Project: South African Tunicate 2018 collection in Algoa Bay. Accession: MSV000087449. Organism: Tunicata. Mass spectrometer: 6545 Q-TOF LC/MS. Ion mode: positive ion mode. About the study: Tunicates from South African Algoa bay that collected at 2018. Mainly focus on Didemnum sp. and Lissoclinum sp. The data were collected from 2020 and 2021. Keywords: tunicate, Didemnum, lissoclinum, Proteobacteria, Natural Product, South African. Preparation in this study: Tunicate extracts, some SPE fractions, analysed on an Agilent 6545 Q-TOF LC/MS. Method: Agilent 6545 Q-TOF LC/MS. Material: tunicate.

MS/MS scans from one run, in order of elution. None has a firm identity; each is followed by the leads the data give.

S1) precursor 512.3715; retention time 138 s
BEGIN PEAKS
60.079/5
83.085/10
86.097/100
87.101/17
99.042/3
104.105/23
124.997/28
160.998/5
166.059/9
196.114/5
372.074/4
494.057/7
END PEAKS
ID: Ion C25H55NO7P+, likely [M+H]+ of C25H54NO7P; structure open. Likely class: Glycerophospholipids. A better scan would help confirm this.
Candidates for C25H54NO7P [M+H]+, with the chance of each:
- 1-O-(2-methoxyhexadecyl)-glycerol-3-phosphocholine, CCCCCCCCCCCCCCC(COCC(O)COP(=O)([O-])OCC[N+](C)(C)C)OC: 0.29
- CCCCCCCCCCCCCCC(O)COCC(COP(=O)([O-])OCC[N+](C)(C)C)OC: 0.21
- CCCCCCCCCCCCCCCC(C)(O)OCC(O)COP(=O)([O-])OCC[N+](C)(C)C: 0.10
- none of these: 0.40
Peaks:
- m/z 83.085 C6H11+
- m/z 86.097 C5H12N+

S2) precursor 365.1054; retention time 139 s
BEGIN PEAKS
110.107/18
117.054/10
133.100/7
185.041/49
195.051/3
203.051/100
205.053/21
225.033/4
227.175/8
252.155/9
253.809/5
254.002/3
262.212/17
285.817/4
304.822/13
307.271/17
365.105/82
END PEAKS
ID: The ion is C12H22NaO11+. A better scan would help confirm this.

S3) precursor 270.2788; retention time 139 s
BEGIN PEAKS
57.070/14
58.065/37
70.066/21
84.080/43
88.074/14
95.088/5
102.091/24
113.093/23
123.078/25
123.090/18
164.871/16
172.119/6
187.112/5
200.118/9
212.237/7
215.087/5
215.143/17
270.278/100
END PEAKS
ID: Ion formula probably C17H36NO+.

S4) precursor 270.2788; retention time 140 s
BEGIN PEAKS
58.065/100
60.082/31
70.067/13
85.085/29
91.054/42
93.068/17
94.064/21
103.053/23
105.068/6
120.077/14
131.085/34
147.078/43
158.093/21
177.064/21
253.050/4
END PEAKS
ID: The ion is C17H36NO+. A better scan would help confirm this.

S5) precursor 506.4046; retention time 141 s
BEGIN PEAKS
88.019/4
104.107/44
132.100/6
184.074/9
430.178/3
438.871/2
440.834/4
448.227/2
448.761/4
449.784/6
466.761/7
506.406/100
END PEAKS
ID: Low-mass fragments fit 104.107 C5H14NO+. Often a marker: 104.107 (choline); isomers are possible. Candidate ion formulas, none certain: C27H56NO7+ (34% of fragment height).

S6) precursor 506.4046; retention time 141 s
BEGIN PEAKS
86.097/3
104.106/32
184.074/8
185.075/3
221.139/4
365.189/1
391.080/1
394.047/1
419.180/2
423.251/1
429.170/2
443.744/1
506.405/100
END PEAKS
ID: Low-mass fragments fit 104.106 C5H14NO+, 86.097 C5H12N+. Often a marker: 104.106 (choline); isomers are possible. Candidate ion formulas, none certain: C27H56NO7+ (55% of fragment height).

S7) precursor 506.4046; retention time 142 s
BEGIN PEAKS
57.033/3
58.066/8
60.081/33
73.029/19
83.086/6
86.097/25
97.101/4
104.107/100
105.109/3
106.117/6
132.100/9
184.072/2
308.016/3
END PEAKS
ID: Candidate ion formulas, none certain: C27H56NO7+ (71% of fragment height). If C27H56NO7+: peaks explained: 97.101 C7H13+, 83.086 C6H11+, 73.029 C3H5O2+.

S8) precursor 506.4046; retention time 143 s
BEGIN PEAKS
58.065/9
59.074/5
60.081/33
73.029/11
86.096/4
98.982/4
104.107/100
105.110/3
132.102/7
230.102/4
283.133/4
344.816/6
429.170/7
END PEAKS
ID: Low-mass fragments fit 132.102 C6H14NO2+, 104.107 C5H14NO+, 73.029 C3H5O2+, 60.081 C3H10N+, 58.065 C3H8N+. Often a marker: 104.107 (choline); isomers are possible. Candidate ion formulas, none certain: C27H56NO7+ (74% of fragment height).

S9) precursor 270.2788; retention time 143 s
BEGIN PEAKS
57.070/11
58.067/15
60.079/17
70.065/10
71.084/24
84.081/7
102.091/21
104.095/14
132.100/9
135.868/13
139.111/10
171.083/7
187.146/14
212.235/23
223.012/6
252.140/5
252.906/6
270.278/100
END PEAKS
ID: Ion formula probably C17H36NO+.

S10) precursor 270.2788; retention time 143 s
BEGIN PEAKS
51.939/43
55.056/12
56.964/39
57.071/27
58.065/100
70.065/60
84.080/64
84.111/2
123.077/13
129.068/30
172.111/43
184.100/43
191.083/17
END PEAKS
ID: Ion formula probably C17H36NO+.

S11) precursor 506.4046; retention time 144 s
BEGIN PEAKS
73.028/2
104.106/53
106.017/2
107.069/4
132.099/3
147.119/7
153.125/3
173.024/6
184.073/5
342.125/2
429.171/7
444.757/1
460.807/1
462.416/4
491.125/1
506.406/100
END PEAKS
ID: Candidate ion formulas, none certain: C27H56NO7+ (52% of fragment height). If C27H56NO7+: fragment formulas: 462.416 C26H56NO5+, 107.069 C4H11O3+, 73.028 C3H5O2+.

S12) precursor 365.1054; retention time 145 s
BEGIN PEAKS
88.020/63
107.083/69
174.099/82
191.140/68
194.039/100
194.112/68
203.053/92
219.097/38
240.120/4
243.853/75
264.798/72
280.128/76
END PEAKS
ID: Ion formula probably C12H22NaO11+. Some main peaks are unassigned, so the spectrum may be mixed.

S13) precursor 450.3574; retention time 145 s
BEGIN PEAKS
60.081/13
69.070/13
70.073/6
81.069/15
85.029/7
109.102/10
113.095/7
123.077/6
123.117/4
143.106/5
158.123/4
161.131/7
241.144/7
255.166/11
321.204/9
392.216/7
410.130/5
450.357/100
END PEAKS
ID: Ion formula probably C27H48NO4+.
Peaks:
- m/z 60.081 C3H10N+
- m/z 69.070 C5H9+
- m/z 81.069 C6H9+
- m/z 85.029 C4H5O2+
- m/z 109.102 C8H13+
- m/z 113.095 C7H13O+
- m/z 123.117 C9H15+
- m/z 143.106 C8H15O2+
- m/z 241.144 C13H21O4+
- m/z 450.357 precursor

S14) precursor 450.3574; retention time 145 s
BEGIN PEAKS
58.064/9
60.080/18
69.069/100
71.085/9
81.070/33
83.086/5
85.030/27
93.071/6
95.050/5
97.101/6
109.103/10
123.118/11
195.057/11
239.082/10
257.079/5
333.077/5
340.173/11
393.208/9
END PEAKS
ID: The ion is C27H48NO4+. A better scan would help confirm this.
Peaks:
- m/z 60.080 C3H10N+
- m/z 69.069 C5H9+
- m/z 71.085 C5H11+
- m/z 81.070 C6H9+
- m/z 83.086 C6H11+
- m/z 93.071 C7H9+
- m/z 97.101 C7H13+

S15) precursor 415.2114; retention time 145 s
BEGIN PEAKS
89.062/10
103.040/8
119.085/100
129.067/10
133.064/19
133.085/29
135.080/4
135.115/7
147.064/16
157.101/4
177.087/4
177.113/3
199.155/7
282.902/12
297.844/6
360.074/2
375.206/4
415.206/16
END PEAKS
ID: Ion formula probably C24H31O6+. A better scan would help confirm this.
Candidates, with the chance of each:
- Dimethyldibenzylidene sorbitol, Cc1ccc(C2OC3COC(c4ccc(C)c(C)c4)OC3C(C(O)CO)O2)cc1C as [M+H]+: 0.07
- Schizandrin, COc1cc2c(c(OC)c1OC)-c1c(cc(OC)c(OC)c1OC)CC(C)(O)C(C)C2 as [M+H-H2O]+: 0.07
- CCc1ccc(C2OC3COC(c4ccc(CC)cc4)OC3C(C(O)CO)O2)cc1 as [M+H]+: 0.04
- none of these: 0.82
Peaks:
- m/z 119.085 C9H11+
- m/z 133.064 C9H9O+
